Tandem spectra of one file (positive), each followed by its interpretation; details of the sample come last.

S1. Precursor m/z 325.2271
57.070:100[C4H9+] 58.066:44 59.060:107[C2H7N2+] 84.081:145[C5H10N+] 86.097:514 91.054:999[C7H7+ benzyl/tropylium] 92.055:50 92.070:56 98.984:265 152.060:64 161.096:42[C11H13O+ (loss of C10H16N2)] 233.166:335 309.209:42 325.225:121[C21H29N2O+ (precursor)]
-> Likely Denatonium, CC[N+](CC)(CC(=O)Nc1c(C)cccc1C)Cc1ccccc1 (C21H29N2O, [M]+). Likely class: Carboxylic acids and derivatives. RT = 1429 s.
Structure candidates for C21H29N2O [M]+, most likely first: Denatonium, CC[N+](CC)(CC(=O)Nc1c(C)cccc1C)Cc1ccccc1: 87%; not listed: 13%

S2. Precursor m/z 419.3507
57.069:136[C4H9+] 59.060:106 85.101:73[C6H13+] 90.976:60 107.049:999[C7H7O+] 121.064:140[C8H9O+] 127.147:62[C9H19+] 132.988:57 149.024:220 149.059:193[C9H9O2+] 150.064:61 158.989:55 167.993:52 284.816:89
-> Ion C27H47O3+, likely [M+H]+ of C27H46O3; structure open. This scan alone may not settle the call. RT = 1429 s.
Structure candidates for C27H46O3 [M+H]+, most likely first: octadecyl 3-(4-hydroxyphenyl)propanoate, CCCCCCCCCCCCCCCCCCOC(=O)CCc1ccc(O)cc1: 18%; octadecyl 3-(2-hydroxyphenyl)propanoate, CCCCCCCCCCCCCCCCCCOC(=O)CCc1ccccc1O: 10%; decyl 3-(3,5-ditert-butyl-4-hydroxyphenyl)propanoate, CCCCCCCCCCOC(=O)CCc1cc(C(C)(C)C)c(O)c(C(C)(C)C)c1: 3%; 3-(4-octadecoxyphenyl)propanoic acid, CCCCCCCCCCCCCCCCCCOc1ccc(CCC(=O)O)cc1: 3%; not listed: 66%

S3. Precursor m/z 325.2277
57.070:109[C4H9+] 77.038:61[C6H5+ phenyl] 80.973:56 84.081:157[C5H10N+] 86.097:774[C5H12N+] 91.054:999[C7H7+ benzyl/tropylium] 92.057:162 98.983:372 120.083:65 174.991:77 207.116:69[C16H15+ (loss of C5H14N2O)] 233.165:222[C14H21N2O+ (loss of C7H8)] 234.169:113 325.228:236[C21H29N2O+ (precursor)]
-> Likely Denatonium, CC[N+](CC)(CC(=O)Nc1c(C)cccc1C)Cc1ccccc1 (C21H29N2O, [M]+). Likely class: Carboxylic acids and derivatives. RT = 1429 s.
Structure candidates for C21H29N2O [M]+, most likely first: Denatonium, CC[N+](CC)(CC(=O)Nc1c(C)cccc1C)Cc1ccccc1: 86%; not listed: 14%

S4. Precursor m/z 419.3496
55.055:77[C4H7+] 57.070:134[C4H9+] 71.086:351[C5H11+] 85.102:92[C6H13+] 90.976:255 107.049:999[C7H7O+] 108.054:110 121.042:82 121.063:195 149.026:290 149.059:260[C9H9O2+] 216.925:154 226.950:77 401.229:83
-> Ion C27H47O3+, likely [M+H]+ of C27H46O3; structure open. This scan alone may not settle the call. RT = 1429 s.
Structure candidates for C27H46O3 [M+H]+, most likely first: octadecyl 3-(4-hydroxyphenyl)propanoate, CCCCCCCCCCCCCCCCCCOC(=O)CCc1ccc(O)cc1: 18%; octadecyl 3-(2-hydroxyphenyl)propanoate, CCCCCCCCCCCCCCCCCCOC(=O)CCc1ccccc1O: 10%; decyl 3-(3,5-ditert-butyl-4-hydroxyphenyl)propanoate, CCCCCCCCCCOC(=O)CCc1cc(C(C)(C)C)c(O)c(C(C)(C)C)c1: 3%; 3-(4-octadecoxyphenyl)propanoic acid, CCCCCCCCCCCCCCCCCCOc1ccc(CCC(=O)O)cc1: 3%; not listed: 66%

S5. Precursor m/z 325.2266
77.004:56 80.975:57 84.080:242[C5H10N+] 86.096:678[C5H12N+] 91.054:999[C7H7+ benzyl/tropylium] 92.059:71 98.984:380 101.061:61 122.092:52 148.110:66 174.995:61 233.165:331[C14H21N2O+ (loss of C7H8)] 250.998:53 325.227:167[C21H29N2O+ (precursor)]
-> Likely Denatonium, CC[N+](CC)(CC(=O)Nc1c(C)cccc1C)Cc1ccccc1 (C21H29N2O, [M]+). Likely class: Carboxylic acids and derivatives. RT = 1430 s.
Structure candidates for C21H29N2O [M]+, most likely first: Denatonium, CC[N+](CC)(CC(=O)Nc1c(C)cccc1C)Cc1ccccc1: 87%; not listed: 13%

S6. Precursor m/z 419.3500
57.073:70 59.060:165 71.086:350[C5H11+] 77.037:62 81.072:90 86.094:69 107.050:999[C7H7O+] 108.053:118 122.067:73 149.024:179 149.059:135[C9H9O2+] 149.085:76 158.964:61 226.954:99
-> Ion C27H47O3+, likely [M+H]+ of C27H46O3; structure open. This scan alone may not settle the call. RT = 1430 s.
Structure candidates for C27H46O3 [M+H]+, most likely first: octadecyl 3-(4-hydroxyphenyl)propanoate, CCCCCCCCCCCCCCCCCCOC(=O)CCc1ccc(O)cc1: 18%; octadecyl 3-(2-hydroxyphenyl)propanoate, CCCCCCCCCCCCCCCCCCOC(=O)CCc1ccccc1O: 10%; decyl 3-(3,5-ditert-butyl-4-hydroxyphenyl)propanoate, CCCCCCCCCCOC(=O)CCc1cc(C(C)(C)C)c(O)c(C(C)(C)C)c1: 3%; 3-(4-octadecoxyphenyl)propanoic acid, CCCCCCCCCCCCCCCCCCOc1ccc(CCC(=O)O)cc1: 3%; not listed: 66%

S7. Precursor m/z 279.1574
57.071:123[C4H9+] 62.981:87 84.078:83 91.053:96 93.031:72 95.049:79[C6H7O+ (loss of C10H16O3)] 121.029:160 149.024:999[C8H5O3+ (loss of C8H18O)] 150.027:153 165.128:94 173.044:77 199.091:77 201.049:79 237.148:72[C14H21O3+ (loss of C2H2O)]
-> [M+H]+ of C16H22O4; a weak lead is Dibutyl phthalate, CCCCOC(=O)c1ccccc1C(=O)OCCCC or something close to it. Likely class: Benzene and substituted derivatives. RT = 1430 s.
Structure candidates for C16H22O4 [M+H]+, most likely first: Octyl hydrogen phthalate, CCCCCCCCOC(=O)c1ccccc1C(=O)O: 25%; Diisobutyl phthalate, CC(C)COC(=O)c1ccccc1C(=O)OCC(C)C: 10%; Dibutyl phthalate, CCCCOC(=O)c1ccccc1C(=O)OCCCC: 6%; not listed: 59%

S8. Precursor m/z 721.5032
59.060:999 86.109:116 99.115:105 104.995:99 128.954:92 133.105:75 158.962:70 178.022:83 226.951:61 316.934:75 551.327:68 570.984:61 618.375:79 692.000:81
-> Fragments with one fitting formula: 59.060 C2H7N2+. RT = 1434 s

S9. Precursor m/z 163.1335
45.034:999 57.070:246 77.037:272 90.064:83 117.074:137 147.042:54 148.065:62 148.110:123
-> Fragments with one fitting formula: 57.070 C4H9+, 45.034 C2H5O+. RT = 1438 s

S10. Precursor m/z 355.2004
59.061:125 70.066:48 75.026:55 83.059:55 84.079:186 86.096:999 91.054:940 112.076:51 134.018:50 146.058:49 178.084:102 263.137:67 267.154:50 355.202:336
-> Tentative formulas, best first: C21H27N2O3+ (score 0.49, explains 46%). Fragments with one fitting formula: 91.054 C7H7+, 86.096 C5H12N+, 59.061 C2H7N2+. Commonly read as 91.054 (benzyl or tropylium), 86.096 (leucine or isoleucine immonium), though other structures fit. RT = 1438 s

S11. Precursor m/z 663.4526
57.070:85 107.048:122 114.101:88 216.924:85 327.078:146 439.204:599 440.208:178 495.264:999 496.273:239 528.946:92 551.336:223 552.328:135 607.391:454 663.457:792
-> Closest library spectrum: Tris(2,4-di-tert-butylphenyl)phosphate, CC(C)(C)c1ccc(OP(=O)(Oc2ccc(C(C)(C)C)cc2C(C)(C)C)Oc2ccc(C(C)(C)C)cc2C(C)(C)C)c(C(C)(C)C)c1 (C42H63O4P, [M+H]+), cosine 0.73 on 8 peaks; too weak to name it. Losses from the precursor: C4H8 to 607.391. Fragments with one fitting formula: 57.070 C4H9+. RT = 1439 s

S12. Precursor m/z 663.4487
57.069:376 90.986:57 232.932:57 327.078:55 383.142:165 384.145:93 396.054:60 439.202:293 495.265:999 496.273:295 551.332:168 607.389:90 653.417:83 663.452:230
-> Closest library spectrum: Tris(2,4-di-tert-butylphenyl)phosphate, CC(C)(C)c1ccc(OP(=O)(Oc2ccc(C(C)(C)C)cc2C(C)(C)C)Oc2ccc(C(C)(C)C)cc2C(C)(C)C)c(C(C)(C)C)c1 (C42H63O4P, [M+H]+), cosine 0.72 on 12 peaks; too weak to name it. Fragments with one fitting formula: 57.069 C4H9+. RT = 1439 s

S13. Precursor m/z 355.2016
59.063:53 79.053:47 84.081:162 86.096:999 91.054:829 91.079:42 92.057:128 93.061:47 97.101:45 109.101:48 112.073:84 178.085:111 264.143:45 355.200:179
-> Tentative formulas, best first: C21H27N2O3+ (score 0.15, explains 53%). Fragments with one fitting formula: 91.054 C7H7+, 86.096 C5H12N+, 84.081 C5H10N+. Commonly read as 91.054 (benzyl or tropylium), 86.096 (leucine or isoleucine immonium), 84.081 (lysine or pipecolate immonium), though other structures fit. RT = 1439 s

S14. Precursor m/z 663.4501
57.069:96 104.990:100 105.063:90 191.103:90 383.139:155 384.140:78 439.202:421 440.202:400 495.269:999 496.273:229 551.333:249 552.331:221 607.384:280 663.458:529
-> Fragments with one fitting formula: 57.069 C4H9+. RT = 1440 s

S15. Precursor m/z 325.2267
84.082:97 86.097:722[C5H12N+] 91.054:999[C7H7+ benzyl/tropylium] 93.070:58[C7H9+] 98.984:314 123.040:58 125.059:63 133.074:80 174.991:85 193.080:60 233.164:258[C14H21N2O+ (loss of C7H8)] 234.168:58 273.195:58[C17H25N2O+ (loss of C4H4)] 325.227:216[C21H29N2O+ (precursor)]
-> Likely Denatonium, CC[N+](CC)(CC(=O)Nc1c(C)cccc1C)Cc1ccccc1 (C21H29N2O, [M]+). Likely class: Carboxylic acids and derivatives. RT = 1442 s.
Structure candidates for C21H29N2O [M]+, most likely first: Denatonium, CC[N+](CC)(CC(=O)Nc1c(C)cccc1C)Cc1ccccc1: 86%; not listed: 14%

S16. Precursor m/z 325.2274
66.036:41 83.086:53[C6H11+] 84.080:112[C5H10N+] 86.096:661[C5H12N+] 91.054:999[C7H7+ benzyl/tropylium] 98.983:181 105.070:50[C8H9+] 123.080:44[C8H11O+] 140.076:43 174.992:60 233.165:192[C14H21N2O+ (loss of C7H8)] 234.166:86 235.195:49 325.226:123[C21H29N2O+ (precursor)]
-> Likely Denatonium, CC[N+](CC)(CC(=O)Nc1c(C)cccc1C)Cc1ccccc1 (C21H29N2O, [M]+). Likely class: Carboxylic acids and derivatives. RT = 1442 s.
Structure candidates for C21H29N2O [M]+, most likely first: Denatonium, CC[N+](CC)(CC(=O)Nc1c(C)cccc1C)Cc1ccccc1: 87%; not listed: 13%

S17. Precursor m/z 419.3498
80.946:68 81.070:67[C6H9+] 85.102:125[C6H13+] 100.120:61 107.049:999[C7H7O+] 108.053:107 121.063:58 127.143:58 149.024:343 149.058:116 150.061:103 163.109:61 171.116:80[C13H15+] 216.922:237
-> Ion C27H47O3+, likely [M+H]+ of C27H46O3; structure open. This scan alone may not settle the call. RT = 1442 s.
Structure candidates for C27H46O3 [M+H]+, most likely first: octadecyl 3-(4-hydroxyphenyl)propanoate, CCCCCCCCCCCCCCCCCCOC(=O)CCc1ccc(O)cc1: 30%; 3-(4-octadecoxyphenyl)propanoic acid, CCCCCCCCCCCCCCCCCCOc1ccc(CCC(=O)O)cc1: 3%; not listed: 67%

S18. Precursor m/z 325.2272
46.065:75[C2H8N+] 83.086:112[C6H11+] 84.080:169[C5H10N+] 86.096:716[C5H12N+] 91.055:999[C7H7+ benzyl/tropylium] 98.985:349 104.076:66 107.969:60 116.993:56 122.095:57 174.994:74 233.166:365 234.172:63 325.228:255[C21H29N2O+ (precursor)]
-> Likely Denatonium, CC[N+](CC)(CC(=O)Nc1c(C)cccc1C)Cc1ccccc1 (C21H29N2O, [M]+). Likely class: Carboxylic acids and derivatives. RT = 1443 s.
Structure candidates for C21H29N2O [M]+, most likely first: Denatonium, CC[N+](CC)(CC(=O)Nc1c(C)cccc1C)Cc1ccccc1: 87%; not listed: 13%

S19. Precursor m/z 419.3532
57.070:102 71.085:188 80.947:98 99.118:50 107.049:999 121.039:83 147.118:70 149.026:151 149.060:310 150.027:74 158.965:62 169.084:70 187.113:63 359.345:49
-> Fragments with one fitting formula: 107.049 C7H7O+, 71.085 C5H11+, 57.070 C4H9+. RT = 1443 s

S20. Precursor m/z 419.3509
57.070:131[C4H9+] 67.056:41 71.085:69[C5H11+] 85.110:44 89.060:62 103.040:40 107.049:999[C7H7O+] 109.103:55 121.065:49[C8H9O+] 127.147:50[C9H19+] 149.025:157 149.060:146 216.923:124 226.952:106
-> Ion C27H47O3+, likely [M+H]+ of C27H46O3; structure open. Likely class: Fatty Acyls. This scan alone may not settle the call. RT = 1443 s.
Structure candidates for C27H46O3 [M+H]+, most likely first: octadecyl 3-(4-hydroxyphenyl)propanoate, CCCCCCCCCCCCCCCCCCOC(=O)CCc1ccc(O)cc1: 26%; not listed: 74%

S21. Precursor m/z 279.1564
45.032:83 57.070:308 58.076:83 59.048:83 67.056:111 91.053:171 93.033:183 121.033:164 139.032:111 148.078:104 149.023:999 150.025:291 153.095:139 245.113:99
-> Fragments with one fitting formula: 91.053 C7H7+, 57.070 C4H9+. Commonly read as 91.053 (benzyl or tropylium), though other structures fit. RT = 1444 s

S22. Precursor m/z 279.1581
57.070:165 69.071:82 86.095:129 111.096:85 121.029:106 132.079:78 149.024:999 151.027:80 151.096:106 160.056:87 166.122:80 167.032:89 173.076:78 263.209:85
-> Fragments with one fitting formula: 57.070 C4H9+. RT = 1444 s

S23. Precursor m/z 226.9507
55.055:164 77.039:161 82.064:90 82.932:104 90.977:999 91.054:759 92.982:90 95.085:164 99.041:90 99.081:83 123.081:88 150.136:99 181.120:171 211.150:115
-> No confident match or formula. RT = 1449 s

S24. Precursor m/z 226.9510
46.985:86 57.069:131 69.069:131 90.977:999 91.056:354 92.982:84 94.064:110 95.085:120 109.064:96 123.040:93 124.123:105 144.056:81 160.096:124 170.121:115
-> Unknown. RT = 1450 s

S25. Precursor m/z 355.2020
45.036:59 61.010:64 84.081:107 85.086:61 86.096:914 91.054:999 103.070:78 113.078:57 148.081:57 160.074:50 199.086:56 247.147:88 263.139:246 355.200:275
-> Tentative formulas, best first: C21H27N2O3+ (score 0.12, explains 58%). Fragments with one fitting formula: 91.054 C7H7+, 86.096 C5H12N+, 84.081 C5H10N+. Commonly read as 91.054 (benzyl or tropylium), 86.096 (leucine or isoleucine immonium), though other structures fit. RT = 1451 s

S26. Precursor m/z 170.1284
57.070:186[C4H9+ (loss of C4H7N3O)] 59.069:88 68.049:226[C4H6N+ (loss of C4H10N2O)] 70.065:999[C4H8N+ (loss of C4H8N2O)] 70.090:110 73.027:110 81.057:100 81.069:150[C6H9+ (loss of C2H7N3O)] 85.076:105[C4H9N2+ (loss of C4H7NO)] 93.056:105 97.066:79 99.043:93 111.093:174 123.080:176
-> Best ion formula, uncertain: C8H16N3O+. RT = 1451 s

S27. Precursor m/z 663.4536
57.069:221[C4H9+] 225.127:132[C16H17O+] 307.108:110[C16H20O4P+] 383.139:152[C22H24O4P+] 439.204:999[C26H32O4P+] 440.218:113 495.266:458[C30H40O4P+ (loss of C12H24)] 496.268:718 551.325:168[C34H48O4P+ (loss of C8H16)] 552.340:157 607.395:273 608.388:188 618.328:113 663.455:420[C42H64O4P+ (precursor)]
-> Best ion formula, uncertain: C42H64O4P+. Likely class: Organic phosphoric acids and derivatives. RT = 1452 s.
Structure candidates for C42H63O4P [M+H]+, most likely first: Tris(2,4-di-tert-butylphenyl)phosphate, CC(C)(C)c1ccc(OP(=O)(Oc2ccc(C(C)(C)C)cc2C(C)(C)C)Oc2ccc(C(C)(C)C)cc2C(C)(C)C)c(C(C)(C)C)c1: 19%; tris(2,6-ditert-butylphenyl) phosphate, CC(C)(C)c1cccc(C(C)(C)C)c1OP(=O)(Oc1c(C(C)(C)C)cccc1C(C)(C)C)Oc1c(C(C)(C)C)cccc1C(C)(C)C: 4%; not listed: 77%

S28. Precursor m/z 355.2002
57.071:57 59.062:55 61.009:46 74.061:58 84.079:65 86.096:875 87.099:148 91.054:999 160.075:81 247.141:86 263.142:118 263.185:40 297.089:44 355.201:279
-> Tentative formulas, best first: C21H27N2O3+ (score 0.57, explains 45%). If right, neutral C21H26N2O3, [M+H]+. Assuming C21H27N2O3+: fragment formulas: 263.142 C19H19O+, 160.075 C10H10NO+, 91.054 C7H7+, 86.096 C5H12N+. RT = 1452 s

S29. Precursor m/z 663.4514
109.103:98 164.116:139 175.144:134 191.027:103 311.147:131 383.139:249[C22H24O4P+] 439.201:275[C26H32O4P+] 440.210:100[C26H33O4P+•] 495.267:999[C30H40O4P+ (loss of C12H24)] 496.270:356 551.323:177 607.391:153[C38H56O4P+ (loss of C4H8)] 608.405:139 663.456:535[C42H64O4P+ (precursor)]
-> Ion C42H64O4P+, likely [M+H]+ of C42H63O4P; structure open. RT = 1452 s.
Structure candidates for C42H63O4P [M+H]+, most likely first: Tris(2,4-di-tert-butylphenyl)phosphate, CC(C)(C)c1ccc(OP(=O)(Oc2ccc(C(C)(C)C)cc2C(C)(C)C)Oc2ccc(C(C)(C)C)cc2C(C)(C)C)c(C(C)(C)C)c1: 15%; not listed: 85%

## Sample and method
Species: Nepenthes x ventrata
Instrument: Bruker Daltonics maXis series
This injection: material: pitcher tissue; treatment: fed Drosophila melanogaster; time: 72 h; method: diluted 1:10 injection, positive mode; extract: non-polar (MTBE)
Project: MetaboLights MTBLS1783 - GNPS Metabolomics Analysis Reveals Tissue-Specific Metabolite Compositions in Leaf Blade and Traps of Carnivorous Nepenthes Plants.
